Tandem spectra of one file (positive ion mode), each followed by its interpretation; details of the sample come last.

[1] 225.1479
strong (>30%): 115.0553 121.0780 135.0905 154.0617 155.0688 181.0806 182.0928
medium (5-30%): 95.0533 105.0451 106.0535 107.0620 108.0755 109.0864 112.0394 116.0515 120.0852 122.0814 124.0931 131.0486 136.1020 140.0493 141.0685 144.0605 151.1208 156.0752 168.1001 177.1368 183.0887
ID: Not annotated. Eluted at 9.8 min.

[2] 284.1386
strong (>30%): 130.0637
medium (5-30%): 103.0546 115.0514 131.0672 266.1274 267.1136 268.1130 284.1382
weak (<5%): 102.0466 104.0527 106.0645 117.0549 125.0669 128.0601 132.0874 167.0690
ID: [M+H]+ of C16H17N3O2; a weak lead is cyclo(L-Trp-L-Pro), O=C1NC(Cc2c[nH]c3ccccc23)C(=O)N2CCCC12 or something close to it. (p = 0.52). Eluted at 9.3 min.
Fragment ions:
- 103.0546 C8H7+
- 115.0514 C4H7N2O2+
- 130.0637 C9H8N+
- 266.1274 C16H16N3O+ loss of H2O
- 267.1136 C16H15N2O2+ loss of NH3
- 284.1382 C16H18N3O2+ (precursor)
Candidates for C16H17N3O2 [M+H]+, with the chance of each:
- cyclo(L-Trp-L-Pro), O=C1NC(Cc2c[nH]c3ccccc23)C(=O)N2CCCC12, p=0.38
- none of these, p=0.62

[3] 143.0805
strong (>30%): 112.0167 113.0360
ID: Best ion formula, uncertain: C6H11N2O2+. This scan alone may not settle the call. Eluted at 9.4 min.

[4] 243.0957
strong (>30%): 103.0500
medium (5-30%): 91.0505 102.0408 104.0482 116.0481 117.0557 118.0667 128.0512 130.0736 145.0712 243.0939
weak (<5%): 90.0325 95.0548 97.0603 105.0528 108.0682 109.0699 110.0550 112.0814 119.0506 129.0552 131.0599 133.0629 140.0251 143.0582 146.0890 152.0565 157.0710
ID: Ranked ion formulas (unconfirmed): C10H15N2O5+ (score 0.40, explains 77%). Eluted at 9.8 min.

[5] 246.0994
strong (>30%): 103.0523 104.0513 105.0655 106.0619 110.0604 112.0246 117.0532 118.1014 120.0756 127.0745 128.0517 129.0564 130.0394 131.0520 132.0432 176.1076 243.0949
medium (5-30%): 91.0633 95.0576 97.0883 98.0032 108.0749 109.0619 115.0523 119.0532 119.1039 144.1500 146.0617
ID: No annotation. Eluted at 10.7 min.

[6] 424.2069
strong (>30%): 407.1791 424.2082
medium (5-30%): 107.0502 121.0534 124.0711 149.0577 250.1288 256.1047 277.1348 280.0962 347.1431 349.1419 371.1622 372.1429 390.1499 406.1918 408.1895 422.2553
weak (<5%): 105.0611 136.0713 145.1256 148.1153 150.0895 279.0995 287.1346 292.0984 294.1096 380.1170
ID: Precursor loses NH3 to 407.1791. Ranked ion formulas (unconfirmed): C20H30N3O7+ (score 0.41, explains 80%). Eluted at 9.6 min.

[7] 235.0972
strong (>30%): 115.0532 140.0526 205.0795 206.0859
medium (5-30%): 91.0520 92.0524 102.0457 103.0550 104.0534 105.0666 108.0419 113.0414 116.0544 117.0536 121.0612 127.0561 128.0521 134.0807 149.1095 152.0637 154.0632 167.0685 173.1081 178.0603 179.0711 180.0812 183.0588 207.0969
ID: Precursor loses C5H8O4 to 103.0550. By mass alone: 117.0536 C5H9O3+. Eluted at 9.5 min.

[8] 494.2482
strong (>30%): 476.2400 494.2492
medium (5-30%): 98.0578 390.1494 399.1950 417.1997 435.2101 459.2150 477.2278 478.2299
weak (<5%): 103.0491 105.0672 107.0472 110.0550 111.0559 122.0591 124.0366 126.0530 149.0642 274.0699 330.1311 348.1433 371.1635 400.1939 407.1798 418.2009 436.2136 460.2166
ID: Precursor loses H2O to 476.2400, H2O + NH3 to 459.2150. Eluted at 10.4 min.

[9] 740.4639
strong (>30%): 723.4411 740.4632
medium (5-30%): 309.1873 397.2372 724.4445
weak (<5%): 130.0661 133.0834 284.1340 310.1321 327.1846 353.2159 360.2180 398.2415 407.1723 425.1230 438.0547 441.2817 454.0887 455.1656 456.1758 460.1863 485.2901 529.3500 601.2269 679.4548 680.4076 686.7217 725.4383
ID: Precursor loses NH3 to 723.4411. Ranked ion formulas (unconfirmed): C38H66N3O11+ (score 0.20, explains 96%); C43H66NO9+ (score 0.10, explains 96%). Eluted at 9.3 min.

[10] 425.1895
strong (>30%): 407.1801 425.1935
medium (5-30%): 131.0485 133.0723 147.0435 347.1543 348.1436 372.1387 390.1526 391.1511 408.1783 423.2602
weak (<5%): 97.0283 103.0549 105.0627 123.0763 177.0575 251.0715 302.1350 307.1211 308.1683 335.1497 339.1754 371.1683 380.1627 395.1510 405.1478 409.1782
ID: Precursor loses H2O to 407.1801, H2O + NH3 to 390.1526. Eluted at 10.1 min.

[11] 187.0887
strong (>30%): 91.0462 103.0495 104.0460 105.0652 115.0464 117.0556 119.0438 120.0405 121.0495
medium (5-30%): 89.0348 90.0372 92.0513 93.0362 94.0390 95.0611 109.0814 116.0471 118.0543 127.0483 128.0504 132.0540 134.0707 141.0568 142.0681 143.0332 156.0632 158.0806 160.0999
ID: Precursor loses CH3NO to 142.0681. By mass alone: 95.0611 C5H7N2+. Eluted at 10.3 min.

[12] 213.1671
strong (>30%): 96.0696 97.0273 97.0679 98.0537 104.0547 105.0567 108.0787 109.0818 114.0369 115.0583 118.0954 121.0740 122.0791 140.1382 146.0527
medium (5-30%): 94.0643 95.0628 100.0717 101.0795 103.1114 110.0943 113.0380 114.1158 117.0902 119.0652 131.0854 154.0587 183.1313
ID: By mass alone: 118.0954 C4H12N3O+. Eluted at 9.4 min.

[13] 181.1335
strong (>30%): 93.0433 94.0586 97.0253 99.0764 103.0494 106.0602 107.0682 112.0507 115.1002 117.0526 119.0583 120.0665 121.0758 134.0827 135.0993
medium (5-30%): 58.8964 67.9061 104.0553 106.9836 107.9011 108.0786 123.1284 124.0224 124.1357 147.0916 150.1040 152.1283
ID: No confident match or formula. Eluted at 9.6 min.

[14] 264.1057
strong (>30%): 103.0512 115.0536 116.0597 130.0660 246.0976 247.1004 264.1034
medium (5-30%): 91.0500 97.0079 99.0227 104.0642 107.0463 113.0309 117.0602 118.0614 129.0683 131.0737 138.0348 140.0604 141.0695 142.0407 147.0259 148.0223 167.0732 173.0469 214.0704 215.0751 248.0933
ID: Unassigned. Eluted at 10.6 min.

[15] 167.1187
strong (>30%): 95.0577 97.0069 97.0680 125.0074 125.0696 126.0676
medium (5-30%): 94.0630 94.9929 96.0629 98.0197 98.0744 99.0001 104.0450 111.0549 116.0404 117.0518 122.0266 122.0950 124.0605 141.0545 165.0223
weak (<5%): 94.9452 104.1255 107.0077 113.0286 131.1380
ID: Best ion formula, uncertain: C9H15N2O+. Some main peaks are unassigned, so the spectrum may be mixed. Eluted at 9.5 min.

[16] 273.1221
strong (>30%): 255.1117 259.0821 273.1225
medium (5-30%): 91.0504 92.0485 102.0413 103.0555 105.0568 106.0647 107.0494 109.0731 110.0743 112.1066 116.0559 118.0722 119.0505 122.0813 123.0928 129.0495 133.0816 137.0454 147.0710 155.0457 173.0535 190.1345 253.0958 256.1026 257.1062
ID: Precursor loses H2O to 255.1117. By mass alone: 123.0928 C7H11N2+. Eluted at 9.8 min.

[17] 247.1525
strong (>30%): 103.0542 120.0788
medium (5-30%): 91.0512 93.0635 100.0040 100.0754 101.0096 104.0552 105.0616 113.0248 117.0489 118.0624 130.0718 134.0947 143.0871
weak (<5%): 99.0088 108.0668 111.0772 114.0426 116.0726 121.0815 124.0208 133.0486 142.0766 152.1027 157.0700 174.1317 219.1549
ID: By mass alone: 103.0542 C8H7+. Eluted at 10.2 min.

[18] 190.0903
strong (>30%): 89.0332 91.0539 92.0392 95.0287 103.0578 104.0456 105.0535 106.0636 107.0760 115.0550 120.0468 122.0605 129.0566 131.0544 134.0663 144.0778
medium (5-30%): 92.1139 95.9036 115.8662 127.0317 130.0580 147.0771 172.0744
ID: Precursor loses H3PO4 to 92.1139. Eluted at 9.7 min.

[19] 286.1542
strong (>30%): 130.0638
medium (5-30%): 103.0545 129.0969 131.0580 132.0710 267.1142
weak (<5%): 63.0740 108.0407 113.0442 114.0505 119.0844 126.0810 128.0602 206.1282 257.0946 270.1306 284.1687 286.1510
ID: Best ion formula, uncertain: C16H20N3O2+. (p = 0.69). Eluted at 9.8 min.
Fragment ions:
- 103.0545 C8H7+
- 130.0638 C9H8N+
- 131.0580 C8H7N2+
- 286.1510 C16H20N3O2+ (precursor)

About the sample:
Organism or sample type: Bacillus axarquiensis
Acquired on: micrOTOF-Q II
Insecticidal activity class: C
Material: bacterial culture extract
Extract: ethyl acetate
Medium: A1 liquid medium
Method: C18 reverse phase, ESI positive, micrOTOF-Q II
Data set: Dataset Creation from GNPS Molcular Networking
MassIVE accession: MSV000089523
